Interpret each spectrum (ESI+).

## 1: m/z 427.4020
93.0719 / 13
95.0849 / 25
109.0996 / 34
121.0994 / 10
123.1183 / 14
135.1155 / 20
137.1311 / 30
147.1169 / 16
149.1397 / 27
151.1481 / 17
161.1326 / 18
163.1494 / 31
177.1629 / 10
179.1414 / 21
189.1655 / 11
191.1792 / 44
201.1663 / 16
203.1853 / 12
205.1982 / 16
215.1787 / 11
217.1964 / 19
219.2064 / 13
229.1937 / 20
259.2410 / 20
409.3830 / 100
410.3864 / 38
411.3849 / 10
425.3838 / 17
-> By mass alone: 163.1494 C12H19+, 123.1183 C9H15+. No formula scored well. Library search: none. tR 12.3 min.

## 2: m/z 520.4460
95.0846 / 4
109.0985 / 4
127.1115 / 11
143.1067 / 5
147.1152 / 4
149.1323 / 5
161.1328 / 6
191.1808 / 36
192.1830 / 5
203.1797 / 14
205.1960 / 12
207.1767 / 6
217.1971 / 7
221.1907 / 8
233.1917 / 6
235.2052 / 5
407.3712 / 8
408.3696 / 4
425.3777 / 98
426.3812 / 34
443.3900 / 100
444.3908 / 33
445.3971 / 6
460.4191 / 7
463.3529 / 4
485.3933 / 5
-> Candidate ion formulas, none certain: C31H58N3O3+ (94% of fragment height). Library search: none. tR 12.3 min.

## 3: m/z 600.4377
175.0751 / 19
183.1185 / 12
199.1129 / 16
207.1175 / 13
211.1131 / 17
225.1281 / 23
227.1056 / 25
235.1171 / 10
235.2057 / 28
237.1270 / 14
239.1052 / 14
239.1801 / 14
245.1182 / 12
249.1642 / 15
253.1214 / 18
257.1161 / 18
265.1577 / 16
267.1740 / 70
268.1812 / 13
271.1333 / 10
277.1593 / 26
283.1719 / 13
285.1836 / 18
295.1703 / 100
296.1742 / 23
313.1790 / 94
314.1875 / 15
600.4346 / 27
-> Candidate ion formulas, none certain: C33H63NO6P+ (100% of fragment height). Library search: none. tR 12.4 min.

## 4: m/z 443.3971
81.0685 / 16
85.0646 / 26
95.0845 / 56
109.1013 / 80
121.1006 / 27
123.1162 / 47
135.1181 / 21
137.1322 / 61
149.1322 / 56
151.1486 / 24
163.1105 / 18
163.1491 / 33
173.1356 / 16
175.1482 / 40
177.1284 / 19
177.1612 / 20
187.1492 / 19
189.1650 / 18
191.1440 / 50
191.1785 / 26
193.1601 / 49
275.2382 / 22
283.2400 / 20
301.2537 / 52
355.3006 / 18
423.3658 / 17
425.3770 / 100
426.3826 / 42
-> By mass alone: 163.1491 C12H19+, 151.1486 C11H19+, 135.1181 C10H15+. No formula scored well. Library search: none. tR 12.6 min.

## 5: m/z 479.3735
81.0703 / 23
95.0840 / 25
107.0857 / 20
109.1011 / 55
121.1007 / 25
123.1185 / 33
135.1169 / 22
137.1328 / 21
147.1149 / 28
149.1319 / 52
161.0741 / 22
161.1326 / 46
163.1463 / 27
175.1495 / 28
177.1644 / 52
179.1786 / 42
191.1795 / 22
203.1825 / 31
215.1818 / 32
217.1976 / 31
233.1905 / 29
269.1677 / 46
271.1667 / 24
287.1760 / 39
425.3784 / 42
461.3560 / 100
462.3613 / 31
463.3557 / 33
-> Ion formula probably C29H51O5+. tR 12.7 min.
Peaks:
- 233.1905: C16H25O+
- 191.1795: C14H23+
- 179.1786: C13H23+
- 177.1644: C13H21+
- 175.1495: C13H19+
- 163.1463: C12H19+
- 161.1326: C12H17+
- 147.1149: C11H15+
- 137.1328: C10H17+
- 135.1169: C10H15+
- 121.1007: C9H13+
- 109.1011: C8H13+
- 107.0857: C8H11+
- 95.0840: C7H11+
- 81.0703: C6H9+

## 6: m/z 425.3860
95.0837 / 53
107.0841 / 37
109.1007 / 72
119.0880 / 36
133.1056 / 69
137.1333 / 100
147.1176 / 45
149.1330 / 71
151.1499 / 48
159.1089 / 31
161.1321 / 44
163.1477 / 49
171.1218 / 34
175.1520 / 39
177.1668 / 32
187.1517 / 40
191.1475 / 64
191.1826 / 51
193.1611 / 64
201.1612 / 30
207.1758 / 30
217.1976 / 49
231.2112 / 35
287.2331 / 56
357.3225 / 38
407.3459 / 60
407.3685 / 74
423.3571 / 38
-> Mass differences fit C5H8 to 357.3225. By mass alone: 137.1333 C10H17+. No formula scored well. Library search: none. tR 12.7 min.

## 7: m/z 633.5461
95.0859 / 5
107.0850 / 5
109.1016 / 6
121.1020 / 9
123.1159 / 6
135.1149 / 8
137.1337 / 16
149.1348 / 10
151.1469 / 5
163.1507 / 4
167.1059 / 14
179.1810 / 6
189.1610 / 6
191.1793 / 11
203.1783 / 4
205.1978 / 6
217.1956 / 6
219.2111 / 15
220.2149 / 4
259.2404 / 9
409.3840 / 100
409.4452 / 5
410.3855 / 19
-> By mass alone: 137.1337 C10H17+, 121.1020 C9H13+, 109.1016 C8H13+, 95.0859 C7H11+. No formula scored well. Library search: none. tR 12.7 min.

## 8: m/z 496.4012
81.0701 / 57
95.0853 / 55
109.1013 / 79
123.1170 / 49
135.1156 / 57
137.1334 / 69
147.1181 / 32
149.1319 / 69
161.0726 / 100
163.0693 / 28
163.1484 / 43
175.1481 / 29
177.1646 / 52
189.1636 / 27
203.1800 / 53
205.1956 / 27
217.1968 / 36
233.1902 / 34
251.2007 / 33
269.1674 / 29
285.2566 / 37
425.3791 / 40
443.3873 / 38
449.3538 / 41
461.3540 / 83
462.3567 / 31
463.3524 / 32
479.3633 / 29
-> By mass alone: 163.1484 C12H19+, 137.1334 C10H17+. No formula scored well. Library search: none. tR 12.8 min.

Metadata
Organism: Euphorbia horrida
Acquired on: Maxis II q-TOF
Preparation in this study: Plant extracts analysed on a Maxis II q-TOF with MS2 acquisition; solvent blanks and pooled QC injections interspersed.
Title: Various plant parts
Keywords: Euphorbia, LC-MS
